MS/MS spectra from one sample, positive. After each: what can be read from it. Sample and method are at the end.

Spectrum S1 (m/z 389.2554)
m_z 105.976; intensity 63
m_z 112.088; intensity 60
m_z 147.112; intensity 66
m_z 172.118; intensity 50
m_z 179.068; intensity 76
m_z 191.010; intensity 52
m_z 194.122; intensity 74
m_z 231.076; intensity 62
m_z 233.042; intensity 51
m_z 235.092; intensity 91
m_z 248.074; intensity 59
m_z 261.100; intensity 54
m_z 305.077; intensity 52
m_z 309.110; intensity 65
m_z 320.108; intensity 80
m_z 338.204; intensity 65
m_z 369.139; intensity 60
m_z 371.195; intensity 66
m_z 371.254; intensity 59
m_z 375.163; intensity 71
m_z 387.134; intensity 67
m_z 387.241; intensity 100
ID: Small ions: 172.118 C6H14N5O+, 147.112 C6H15N2O2+. Eluted at 223 s.

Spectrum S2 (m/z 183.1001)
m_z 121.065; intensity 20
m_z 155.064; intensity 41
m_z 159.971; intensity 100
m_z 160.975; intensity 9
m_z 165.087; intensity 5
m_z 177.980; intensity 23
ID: Likely inorganic or metal-containing ion. This scan alone may not settle the call. Confidence 0.71. Eluted at 226 s.

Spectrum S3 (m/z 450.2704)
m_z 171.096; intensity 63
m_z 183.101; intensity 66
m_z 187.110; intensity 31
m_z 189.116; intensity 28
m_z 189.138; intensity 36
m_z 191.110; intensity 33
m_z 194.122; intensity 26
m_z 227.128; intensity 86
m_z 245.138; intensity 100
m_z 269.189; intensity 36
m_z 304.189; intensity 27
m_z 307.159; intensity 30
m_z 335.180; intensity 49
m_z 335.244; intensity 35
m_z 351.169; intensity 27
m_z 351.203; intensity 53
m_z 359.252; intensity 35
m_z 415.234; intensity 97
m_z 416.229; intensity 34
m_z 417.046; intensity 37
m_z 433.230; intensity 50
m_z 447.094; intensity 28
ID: Composition C21H40NO9+; not identified further. This scan alone may not settle the call. Eluted at 261 s.

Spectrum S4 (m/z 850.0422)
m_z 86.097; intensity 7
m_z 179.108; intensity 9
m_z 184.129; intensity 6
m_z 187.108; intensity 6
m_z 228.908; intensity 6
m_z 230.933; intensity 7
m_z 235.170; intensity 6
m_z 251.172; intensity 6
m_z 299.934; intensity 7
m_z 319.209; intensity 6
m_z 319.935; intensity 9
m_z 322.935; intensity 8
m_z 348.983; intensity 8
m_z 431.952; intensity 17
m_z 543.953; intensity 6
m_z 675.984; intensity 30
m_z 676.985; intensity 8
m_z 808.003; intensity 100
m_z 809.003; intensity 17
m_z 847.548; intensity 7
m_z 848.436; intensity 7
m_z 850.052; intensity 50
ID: Small ions: 86.097 C5H12N+. Eluted at 333 s.

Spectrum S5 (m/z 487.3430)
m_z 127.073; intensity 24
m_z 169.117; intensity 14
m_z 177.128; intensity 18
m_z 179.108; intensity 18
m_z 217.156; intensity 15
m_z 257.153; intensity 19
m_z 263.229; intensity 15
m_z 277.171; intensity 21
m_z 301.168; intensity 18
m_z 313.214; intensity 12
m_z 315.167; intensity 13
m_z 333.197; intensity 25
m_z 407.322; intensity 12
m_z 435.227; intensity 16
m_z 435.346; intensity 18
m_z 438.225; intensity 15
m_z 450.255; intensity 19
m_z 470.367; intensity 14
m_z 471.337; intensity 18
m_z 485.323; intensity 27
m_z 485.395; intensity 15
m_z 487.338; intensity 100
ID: Ion formula probably C30H47O5+. This scan alone may not settle the call. Some main peaks are unassigned, so the spectrum may be mixed. Eluted at 377 s.

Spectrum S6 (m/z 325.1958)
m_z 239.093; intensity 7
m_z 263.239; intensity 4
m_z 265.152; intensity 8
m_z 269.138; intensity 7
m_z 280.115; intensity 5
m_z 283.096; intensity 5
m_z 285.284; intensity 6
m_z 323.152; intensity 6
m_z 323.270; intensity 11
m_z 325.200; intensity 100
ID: Composition C16H30NaO5+; not identified further. This ion alone may not settle the call. Eluted at 404 s.

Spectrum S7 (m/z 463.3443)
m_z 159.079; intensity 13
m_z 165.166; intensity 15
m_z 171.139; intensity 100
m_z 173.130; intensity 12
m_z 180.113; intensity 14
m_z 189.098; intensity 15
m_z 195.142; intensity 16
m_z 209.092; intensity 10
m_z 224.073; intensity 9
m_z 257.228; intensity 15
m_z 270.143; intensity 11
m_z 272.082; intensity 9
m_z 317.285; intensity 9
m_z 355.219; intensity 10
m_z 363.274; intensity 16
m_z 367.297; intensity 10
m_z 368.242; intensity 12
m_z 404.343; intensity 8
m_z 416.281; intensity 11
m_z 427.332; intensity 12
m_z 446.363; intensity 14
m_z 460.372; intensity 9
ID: Ion formula probably C28H47O5+. This scan alone may not settle the call. Eluted at 449 s.

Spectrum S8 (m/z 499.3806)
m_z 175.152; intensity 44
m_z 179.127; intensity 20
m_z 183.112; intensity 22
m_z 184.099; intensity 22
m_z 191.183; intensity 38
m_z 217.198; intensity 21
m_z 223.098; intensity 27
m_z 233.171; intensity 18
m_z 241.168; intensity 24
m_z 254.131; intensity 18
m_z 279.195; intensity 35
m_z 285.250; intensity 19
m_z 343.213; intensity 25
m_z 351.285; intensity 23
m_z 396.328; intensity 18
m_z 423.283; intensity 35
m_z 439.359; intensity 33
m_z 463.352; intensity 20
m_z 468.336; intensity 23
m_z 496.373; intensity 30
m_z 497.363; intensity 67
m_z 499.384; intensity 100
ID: Mass differences fit CH5N to 468.336, C2H4O2 to 439.359. Eluted at 458 s.

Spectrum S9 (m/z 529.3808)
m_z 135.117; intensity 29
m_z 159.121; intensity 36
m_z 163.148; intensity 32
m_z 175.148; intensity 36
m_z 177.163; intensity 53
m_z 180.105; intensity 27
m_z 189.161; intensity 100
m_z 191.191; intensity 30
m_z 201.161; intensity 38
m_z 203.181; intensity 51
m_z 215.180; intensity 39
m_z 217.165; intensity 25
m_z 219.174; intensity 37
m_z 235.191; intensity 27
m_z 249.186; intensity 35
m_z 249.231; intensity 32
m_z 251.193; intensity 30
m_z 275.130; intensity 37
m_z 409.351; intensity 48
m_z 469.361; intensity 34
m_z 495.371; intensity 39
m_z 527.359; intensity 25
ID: Mass differences fit C2H4O2 to 469.361. Small ions: 163.148 C12H19+, 135.117 C10H15+. Eluted at 484 s.

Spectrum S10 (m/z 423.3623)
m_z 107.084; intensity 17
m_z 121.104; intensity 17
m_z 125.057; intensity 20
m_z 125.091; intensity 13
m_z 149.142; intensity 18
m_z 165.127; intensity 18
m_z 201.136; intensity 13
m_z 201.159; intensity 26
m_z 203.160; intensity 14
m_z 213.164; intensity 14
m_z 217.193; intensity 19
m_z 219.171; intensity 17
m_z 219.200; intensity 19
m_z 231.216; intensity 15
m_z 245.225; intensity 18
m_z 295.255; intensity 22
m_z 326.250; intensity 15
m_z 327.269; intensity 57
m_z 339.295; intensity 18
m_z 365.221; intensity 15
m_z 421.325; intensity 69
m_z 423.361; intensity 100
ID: Ion formula probably C30H47O+. This scan alone may not settle the call. Some main peaks are unassigned, so the spectrum may be mixed. Eluted at 508 s.

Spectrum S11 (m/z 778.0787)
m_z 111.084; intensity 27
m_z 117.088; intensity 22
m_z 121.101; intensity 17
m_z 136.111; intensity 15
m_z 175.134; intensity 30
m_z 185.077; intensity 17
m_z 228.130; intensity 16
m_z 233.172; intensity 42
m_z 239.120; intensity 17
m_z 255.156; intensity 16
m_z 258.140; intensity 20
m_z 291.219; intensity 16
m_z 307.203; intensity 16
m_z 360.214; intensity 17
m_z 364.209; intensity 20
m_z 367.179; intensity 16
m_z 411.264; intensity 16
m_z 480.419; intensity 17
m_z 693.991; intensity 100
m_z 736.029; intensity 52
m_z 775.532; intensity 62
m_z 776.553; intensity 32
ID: Mass differences fit C3H6 to 736.029. Small ions: 121.101 C9H13+. Eluted at 521 s.

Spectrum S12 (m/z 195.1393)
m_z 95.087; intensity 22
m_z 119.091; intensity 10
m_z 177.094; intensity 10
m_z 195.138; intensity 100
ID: Composition C12H19O2+; not identified further. This scan alone may not settle the call. Eluted at 531 s.

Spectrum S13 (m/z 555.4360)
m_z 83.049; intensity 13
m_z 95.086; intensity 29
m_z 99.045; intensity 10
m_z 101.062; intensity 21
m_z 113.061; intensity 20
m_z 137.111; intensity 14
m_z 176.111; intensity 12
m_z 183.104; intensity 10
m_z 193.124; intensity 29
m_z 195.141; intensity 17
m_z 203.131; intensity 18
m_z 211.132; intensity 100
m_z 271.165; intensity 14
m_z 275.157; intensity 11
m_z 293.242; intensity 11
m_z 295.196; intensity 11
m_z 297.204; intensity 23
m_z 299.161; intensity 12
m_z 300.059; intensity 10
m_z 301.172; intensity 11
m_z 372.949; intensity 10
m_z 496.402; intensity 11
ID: Small ions: 95.086 C7H11+. Eluted at 533 s.

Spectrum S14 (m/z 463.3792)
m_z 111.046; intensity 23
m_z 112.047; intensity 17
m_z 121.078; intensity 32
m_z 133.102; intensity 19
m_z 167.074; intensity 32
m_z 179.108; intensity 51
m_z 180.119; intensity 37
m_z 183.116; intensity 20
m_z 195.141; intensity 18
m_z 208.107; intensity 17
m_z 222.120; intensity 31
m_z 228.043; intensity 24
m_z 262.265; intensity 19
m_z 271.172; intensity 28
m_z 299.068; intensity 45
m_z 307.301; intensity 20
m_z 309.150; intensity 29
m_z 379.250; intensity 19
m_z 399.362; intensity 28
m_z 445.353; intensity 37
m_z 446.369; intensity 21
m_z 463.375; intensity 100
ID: Ion formula probably C29H51O4+. This scan alone may not settle the call. Some main peaks are unassigned, so the spectrum may be mixed. Eluted at 541 s.

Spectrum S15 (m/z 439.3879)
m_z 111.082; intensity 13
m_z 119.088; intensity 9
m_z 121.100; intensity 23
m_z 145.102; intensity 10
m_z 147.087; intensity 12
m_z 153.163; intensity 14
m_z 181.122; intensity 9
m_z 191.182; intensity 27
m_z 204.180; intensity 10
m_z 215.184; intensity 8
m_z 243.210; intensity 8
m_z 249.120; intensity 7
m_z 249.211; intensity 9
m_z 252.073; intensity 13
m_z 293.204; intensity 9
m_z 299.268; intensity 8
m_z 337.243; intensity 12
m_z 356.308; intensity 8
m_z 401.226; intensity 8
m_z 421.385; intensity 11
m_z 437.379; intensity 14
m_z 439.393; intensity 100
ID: Small ions: 153.163 C11H21+, 145.102 C11H13+. Eluted at 561 s.

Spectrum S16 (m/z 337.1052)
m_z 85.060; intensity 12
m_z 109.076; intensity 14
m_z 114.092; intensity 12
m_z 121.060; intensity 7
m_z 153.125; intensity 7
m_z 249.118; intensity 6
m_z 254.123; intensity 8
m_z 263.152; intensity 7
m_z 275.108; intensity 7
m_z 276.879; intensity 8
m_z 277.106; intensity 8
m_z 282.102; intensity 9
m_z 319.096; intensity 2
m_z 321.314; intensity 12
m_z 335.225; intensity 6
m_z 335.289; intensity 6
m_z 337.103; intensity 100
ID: Mass differences fit H2O to 319.096. Small ions: 109.076 C6H9N2+. Eluted at 595 s.

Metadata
Acquired on: maXis
Study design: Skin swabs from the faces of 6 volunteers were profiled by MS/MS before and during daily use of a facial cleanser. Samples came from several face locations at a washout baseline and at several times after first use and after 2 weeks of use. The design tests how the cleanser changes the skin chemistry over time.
Sample: run type: blank
Data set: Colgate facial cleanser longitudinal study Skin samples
